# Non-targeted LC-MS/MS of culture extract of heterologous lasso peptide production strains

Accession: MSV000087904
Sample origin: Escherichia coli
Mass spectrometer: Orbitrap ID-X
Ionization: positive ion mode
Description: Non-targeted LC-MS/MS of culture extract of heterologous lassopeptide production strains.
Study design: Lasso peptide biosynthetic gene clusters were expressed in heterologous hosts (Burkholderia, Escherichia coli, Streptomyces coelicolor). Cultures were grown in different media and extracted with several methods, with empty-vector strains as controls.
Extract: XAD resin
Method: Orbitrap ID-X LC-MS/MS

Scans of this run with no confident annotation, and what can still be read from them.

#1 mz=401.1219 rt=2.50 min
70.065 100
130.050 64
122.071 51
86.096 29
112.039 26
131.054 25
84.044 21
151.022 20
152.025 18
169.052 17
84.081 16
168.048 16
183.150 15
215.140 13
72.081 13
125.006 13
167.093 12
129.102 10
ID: Likely formula C16H21N3O7S ([M+H]+, ion C16H22N3O7S+). Class: Carboxylic acids and derivatives. What was isolated is the M+1 isotope of that ion. Estimated probability 0.79.

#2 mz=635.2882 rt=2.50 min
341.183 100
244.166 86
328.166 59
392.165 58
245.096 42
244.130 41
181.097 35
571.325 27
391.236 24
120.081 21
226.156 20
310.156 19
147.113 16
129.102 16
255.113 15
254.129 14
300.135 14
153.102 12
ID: Small ions: 153.102 C8H13N2O+, 147.113 C6H15N2O2+, 129.102 C6H13N2O+, 120.081 C8H10N+.

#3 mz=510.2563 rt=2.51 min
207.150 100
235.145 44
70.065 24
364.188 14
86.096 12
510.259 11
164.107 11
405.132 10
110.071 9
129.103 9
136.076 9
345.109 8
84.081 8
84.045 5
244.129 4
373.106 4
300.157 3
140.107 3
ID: Small ions: 164.107 C10H14NO+, 136.076 C8H10NO+, 129.103 C6H13N2O+, 110.071 C5H8N3+, 86.096 C5H12N+, 84.081 C5H10N+, 70.065 C4H8N+.

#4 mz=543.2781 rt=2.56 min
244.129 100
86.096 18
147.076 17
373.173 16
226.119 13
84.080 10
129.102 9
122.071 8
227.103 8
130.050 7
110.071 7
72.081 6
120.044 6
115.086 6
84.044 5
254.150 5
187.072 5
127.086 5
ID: Likely formula C23H38N6O9 ([M+H]+, ion C23H39N6O9+). Estimated probability 0.80.
Peak formulas, by exact mass: m/z 72.081 C4H10N+; m/z 84.044 C4H6NO+; m/z 84.080 C5H10N+; m/z 86.096 C5H12N+; m/z 110.071 C5H8N3+; m/z 115.086 C5H11N2O+; m/z 120.044 C7H6NO+; m/z 122.071 C6H8N3+; m/z 127.086 C6H11N2O+; m/z 129.102 C6H13N2O+; m/z 130.050 C5H8NO3+; m/z 147.076 C5H11N2O3+; m/z 187.072 C7H11N2O4+; m/z 226.119 C10H16N3O3+; m/z 227.103 C10H15N2O4+; m/z 244.129 C10H18N3O4+; m/z 254.150 C12H20N3O3+; m/z 373.173 C15H25N4O7+

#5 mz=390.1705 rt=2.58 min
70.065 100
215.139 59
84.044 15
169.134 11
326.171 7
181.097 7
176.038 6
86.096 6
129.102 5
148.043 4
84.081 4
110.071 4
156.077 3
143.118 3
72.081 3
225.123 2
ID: Formula candidates: C16H28N3O6S+ (98% of fragment height). If right, neutral C16H27N3O6S, [M+H]+. If C16H28N3O6S+: peaks explained: 326.171 C15H24N3O5+, 215.139 C10H19N2O3+, 181.097 C9H13N2O2+, 176.038 C6H10NO3S+, 169.134 C9H17N2O+, 148.043 C5H10NO2S+, 129.102 C6H13N2O+, 86.096 C5H12N+, 84.044 C4H6NO+, 70.065 C4H8N+.

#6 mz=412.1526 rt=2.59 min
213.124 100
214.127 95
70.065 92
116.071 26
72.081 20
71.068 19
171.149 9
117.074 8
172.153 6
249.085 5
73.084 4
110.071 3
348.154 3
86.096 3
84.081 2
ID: Small ions: 171.149 C9H19N2O+, 116.071 C5H10NO2+, 72.081 C4H10N+, 70.065 C4H8N+.

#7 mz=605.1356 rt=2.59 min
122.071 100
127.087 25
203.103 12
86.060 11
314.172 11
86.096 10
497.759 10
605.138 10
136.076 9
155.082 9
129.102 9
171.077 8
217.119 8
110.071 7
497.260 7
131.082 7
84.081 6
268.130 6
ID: Small ions: 171.077 C7H11N2O3+, 155.082 C7H11N2O2+, 136.076 C8H10NO+, 131.082 C5H11N2O2+, 129.102 C6H13N2O+, 127.087 C6H11N2O+, 122.071 C6H8N3+, 110.071 C5H8N3+, 86.096 C5H12N+, 86.060 C4H8NO+, 84.081 C5H10N+.

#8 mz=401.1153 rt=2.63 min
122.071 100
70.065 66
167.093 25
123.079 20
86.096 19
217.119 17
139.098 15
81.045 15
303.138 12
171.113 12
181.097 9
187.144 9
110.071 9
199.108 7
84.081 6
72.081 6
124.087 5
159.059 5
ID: Formula candidates: C11H21N4O12+ (90% of fragment height). Losses from the precursor: H3PO4 to 303.138. Small ions: 171.113 C8H15N2O2+, 167.093 C7H11N4O+, 139.098 C6H11N4+, 124.087 C6H10N3+, 122.071 C6H8N3+, 110.071 C5H8N3+, 86.096 C5H12N+, 84.081 C5H10N+, 81.045 C4H5N2+, 72.081 C4H10N+, 70.065 C4H8N+.

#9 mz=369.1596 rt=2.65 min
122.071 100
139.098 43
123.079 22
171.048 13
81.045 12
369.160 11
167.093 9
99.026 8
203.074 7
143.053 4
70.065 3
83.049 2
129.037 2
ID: Formula candidates: C16H25N4O4S+ (100% of fragment height). Small ions: 139.098 C6H11N4+, 122.071 C6H8N3+, 81.045 C4H5N2+.

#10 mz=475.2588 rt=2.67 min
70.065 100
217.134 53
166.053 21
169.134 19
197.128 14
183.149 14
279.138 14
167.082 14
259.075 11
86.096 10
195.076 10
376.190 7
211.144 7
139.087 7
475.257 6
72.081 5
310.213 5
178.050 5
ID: Formula candidates: C21H39N4O6S+ (100% of fragment height). Small ions: 169.134 C9H17N2O+, 167.082 C8H11N2O2+, 139.087 C7H11N2O+, 86.096 C5H12N+, 72.081 C4H10N+, 70.065 C4H8N+.

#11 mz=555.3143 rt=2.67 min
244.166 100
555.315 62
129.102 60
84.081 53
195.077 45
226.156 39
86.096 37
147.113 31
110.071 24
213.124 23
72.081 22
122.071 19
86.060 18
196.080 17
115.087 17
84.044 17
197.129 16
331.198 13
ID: Likely formula C25H42N6O8 ([M+H]+, ion C25H43N6O8+). A better scan would help confirm this. Estimated probability 0.88.
Peak formulas, by exact mass: m/z 72.081 C4H10N+; m/z 84.044 C4H6NO+; m/z 84.081 C5H10N+; m/z 86.060 C4H8NO+; m/z 86.096 C5H12N+; m/z 110.071 C5H8N3+; m/z 115.087 C5H11N2O+; m/z 122.071 C6H8N3+; m/z 129.102 C6H13N2O+; m/z 147.113 C6H15N2O2+; m/z 195.077 C9H11N2O3+; m/z 197.129 C10H17N2O2+; m/z 213.124 C10H17N2O3+; m/z 226.156 C11H20N3O2+; m/z 244.166 C11H22N3O3+; m/z 331.198 C14H27N4O5+; m/z 555.315 precursor

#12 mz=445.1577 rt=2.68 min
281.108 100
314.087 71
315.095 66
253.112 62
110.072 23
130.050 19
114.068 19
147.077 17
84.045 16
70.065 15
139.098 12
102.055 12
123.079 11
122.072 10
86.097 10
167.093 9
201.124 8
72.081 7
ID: Formula candidates: C18H21N8O6+ (100% of fragment height). Small ions: 147.077 C5H11N2O3+, 130.050 C5H8NO3+, 122.072 C6H8N3+, 110.072 C5H8N3+, 102.055 C4H8NO2+, 86.097 C5H12N+, 84.045 C4H6NO+, 72.081 C4H10N+, 70.065 C4H8N+.

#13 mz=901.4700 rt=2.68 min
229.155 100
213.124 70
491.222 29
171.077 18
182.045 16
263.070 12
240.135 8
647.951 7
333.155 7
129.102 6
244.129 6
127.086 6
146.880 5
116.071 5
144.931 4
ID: Small ions: 171.077 C7H11N2O3+, 129.102 C6H13N2O+.

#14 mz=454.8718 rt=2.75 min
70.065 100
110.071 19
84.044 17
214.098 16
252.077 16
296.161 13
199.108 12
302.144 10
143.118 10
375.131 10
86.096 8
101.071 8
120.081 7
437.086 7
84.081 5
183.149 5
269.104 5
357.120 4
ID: Small ions: 143.118 C7H15N2O+, 120.081 C8H10N+, 110.071 C5H8N3+, 101.071 C4H9N2O+, 86.096 C5H12N+, 84.081 C5H10N+, 84.044 C4H6NO+, 70.065 C4H8N+.

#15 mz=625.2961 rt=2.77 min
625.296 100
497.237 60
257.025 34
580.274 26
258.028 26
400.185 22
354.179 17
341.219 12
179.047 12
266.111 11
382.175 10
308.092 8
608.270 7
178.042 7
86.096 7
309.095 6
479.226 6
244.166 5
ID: Likely formula C29H42N6O8 ([M+Na]+, ion C29H42N6NaO8+). A better scan would help confirm this. Estimated probability 0.88.
Candidates for C29H42N6O8 [M+Na]+, with the chance of each: CC(C)C(N)C(=O)N1CCCC1C(=O)NC(Cc1ccc(O)cc1)C(=O)N1CCCC1C(=O)NC(CCC(N)=O)C(=O)O 0.43; CC(C)C(NC(=O)C1CCCN1)C(=O)NC(Cc1ccc(O)cc1)C(=O)N1CCCC1C(=O)NC(CCC(N)=O)C(=O)O (in silico) 0.03; not listed 0.54
Peak formulas, by exact mass: m/z 86.096 C5H12N+; m/z 179.047 C11H8NaO+; m/z 244.166 C11H22N3O3+; m/z 266.111 C10H17N3NaO4+; m/z 354.179 C18H25N3NaO3+; m/z 580.274 C28H39N5NaO7+ (CH3NO lost); m/z 608.270 C29H39N5NaO8+ (NH3 lost); m/z 625.296 precursor

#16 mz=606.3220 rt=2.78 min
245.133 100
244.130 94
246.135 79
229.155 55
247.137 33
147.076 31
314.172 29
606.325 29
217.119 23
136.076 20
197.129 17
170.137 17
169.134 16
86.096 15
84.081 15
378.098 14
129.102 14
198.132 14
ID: Small ions: 169.134 C9H17N2O+, 147.076 C5H11N2O3+, 136.076 C8H10NO+, 129.102 C6H13N2O+, 86.096 C5H12N+, 84.081 C5H10N+.

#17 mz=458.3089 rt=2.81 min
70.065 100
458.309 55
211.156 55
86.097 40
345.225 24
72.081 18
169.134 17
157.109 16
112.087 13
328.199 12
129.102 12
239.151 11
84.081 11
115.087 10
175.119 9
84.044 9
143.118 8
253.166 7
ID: Best ion formula, uncertain: C20H40N7O5+. Estimated probability 0.72.
Peak formulas, by exact mass: m/z 70.065 C4H8N+; m/z 72.081 C4H10N+; m/z 84.044 C4H6NO+; m/z 84.081 C5H10N+; m/z 86.097 C5H12N+; m/z 112.087 C5H10N3+; m/z 115.087 C5H11N2O+; m/z 129.102 C6H13N2O+; m/z 143.118 C7H15N2O+; m/z 157.109 C6H13N4O+; m/z 169.134 C9H17N2O+; m/z 175.119 C6H15N4O2+; m/z 211.156 C10H19N4O+; m/z 239.151 C11H19N4O2+; m/z 253.166 C12H21N4O2+; m/z 328.199 C14H26N5O4+; m/z 345.225 C14H29N6O4+; m/z 458.309 precursor

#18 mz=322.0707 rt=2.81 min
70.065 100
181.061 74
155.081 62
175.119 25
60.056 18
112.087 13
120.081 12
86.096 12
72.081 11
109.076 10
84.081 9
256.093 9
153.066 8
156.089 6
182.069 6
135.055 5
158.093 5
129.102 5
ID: Formula candidates: C10H16N3O7S+ (93% of fragment height); C13H13ClN5O3+ (90% of fragment height). If right, neutral C10H15N3O7S, [M+H]+. If C10H16N3O7S+: main product ions: 256.093 C10H14N3O5+, 181.061 C8H9N2O3+, 158.093 C6H12N3O2+, 155.081 C7H11N2O2+, 153.066 C7H9N2O2+, 135.055 C7H7N2O+, 129.102 C6H13N2O+, 120.081 C8H10N+, 112.087 C5H10N3+, 109.076 C6H9N2+, 86.096 C5H12N+, 84.081 C5H10N+, 72.081 C4H10N+, 70.065 C4H8N+.

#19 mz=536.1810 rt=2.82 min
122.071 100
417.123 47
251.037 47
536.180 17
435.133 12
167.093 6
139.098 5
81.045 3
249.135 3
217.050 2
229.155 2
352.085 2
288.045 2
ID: Small ions: 167.093 C7H11N4O+, 139.098 C6H11N4+, 122.071 C6H8N3+.

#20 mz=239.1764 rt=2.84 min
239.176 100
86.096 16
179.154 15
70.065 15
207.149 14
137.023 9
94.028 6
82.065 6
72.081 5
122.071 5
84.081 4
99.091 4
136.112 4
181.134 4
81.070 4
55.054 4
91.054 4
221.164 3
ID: Likely formula C13H22N2O2 ([M+H]+, ion C13H23N2O2+). Estimated probability 0.78.
Peak formulas, by exact mass: m/z 55.054 C4H7+; m/z 70.065 C4H8N+; m/z 72.081 C4H10N+; m/z 81.070 C6H9+; m/z 82.065 C5H8N+; m/z 84.081 C5H10N+; m/z 86.096 C5H12N+; m/z 91.054 C7H7+; m/z 94.028 C5H4NO+; m/z 99.091 C5H11N2+; m/z 136.112 C9H14N+; m/z 179.154 C11H19N2+ (C2H4O2 lost); m/z 181.134 C10H17N2O+ (C3H6O lost); m/z 207.149 C12H19N2O+ (CH4O lost); m/z 221.164 C13H21N2O+ (H2O lost); m/z 239.176 precursor

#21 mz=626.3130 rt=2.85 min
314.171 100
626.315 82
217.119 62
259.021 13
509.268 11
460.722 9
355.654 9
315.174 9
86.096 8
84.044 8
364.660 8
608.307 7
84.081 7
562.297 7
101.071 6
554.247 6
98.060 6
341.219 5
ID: Small ions: 101.071 C4H9N2O+, 98.060 C5H8NO+, 86.096 C5H12N+, 84.081 C5H10N+, 84.044 C4H6NO+.

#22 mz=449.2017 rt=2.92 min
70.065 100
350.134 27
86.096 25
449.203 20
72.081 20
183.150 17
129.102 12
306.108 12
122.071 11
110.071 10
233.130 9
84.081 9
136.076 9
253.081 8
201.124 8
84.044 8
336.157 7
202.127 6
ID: Small ions: 136.076 C8H10NO+, 129.102 C6H13N2O+, 122.071 C6H8N3+, 110.071 C5H8N3+, 86.096 C5H12N+, 84.081 C5H10N+, 84.044 C4H6NO+, 72.081 C4H10N+, 70.065 C4H8N+.

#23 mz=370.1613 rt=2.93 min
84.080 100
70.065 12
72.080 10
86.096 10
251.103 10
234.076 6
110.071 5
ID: Formula candidates: C16H24N3O7+ (100% of fragment height). If C16H24N3O7+: assigned ions: 251.103 C12H15N2O4+, 234.076 C12H12NO4+, 110.071 C5H8N3+, 86.096 C5H12N+, 84.080 C5H10N+, 72.080 C4H10N+, 70.065 C4H8N+.

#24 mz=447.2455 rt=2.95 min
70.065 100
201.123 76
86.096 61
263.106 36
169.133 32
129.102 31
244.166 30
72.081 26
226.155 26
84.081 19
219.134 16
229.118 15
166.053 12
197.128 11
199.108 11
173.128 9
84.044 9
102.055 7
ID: Likely formula C19H34N4O8 ([M+H]+, ion C19H35N4O8+). Class: Polypeptides. Estimated probability 0.85.
Candidates for C19H34N4O8 [M+H]+, with the chance of each: CCC(C)C(NC(=O)C(CO)NC(=O)C(CC(=O)O)NC(=O)C(N)CC(C)C)C(=O)O (in silico) 0.08; CC(C)CC(N)C(=O)NC(CC(=O)O)C(=O)NC(CO)C(=O)NC(CC(C)C)C(=O)O (in silico) 0.04; not listed 0.88
Peak formulas, by exact mass: m/z 70.065 C4H8N+; m/z 72.081 C4H10N+; m/z 84.044 C4H6NO+; m/z 84.081 C5H10N+; m/z 86.096 C5H12N+; m/z 102.055 C4H8NO2+; m/z 129.102 C6H13N2O+; m/z 166.053 C11H6N2+•; m/z 169.133 C9H17N2O+; m/z 173.128 C8H17N2O2+; m/z 197.128 C10H17N2O2+; m/z 199.108 C9H15N2O3+; m/z 201.123 C9H17N2O3+; m/z 219.134 C9H19N2O4+; m/z 226.155 C11H20N3O2+; m/z 229.118 C10H17N2O4+; m/z 244.166 C11H22N3O3+

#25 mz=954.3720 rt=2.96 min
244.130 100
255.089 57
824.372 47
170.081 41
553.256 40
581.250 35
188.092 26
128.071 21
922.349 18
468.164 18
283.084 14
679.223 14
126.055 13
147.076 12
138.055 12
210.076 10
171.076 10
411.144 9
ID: Small ions: 171.076 C7H11N2O3+, 170.081 C8H12NO3+, 147.076 C5H11N2O3+, 138.055 C7H8NO2+, 128.071 C6H10NO2+, 126.055 C6H8NO2+.
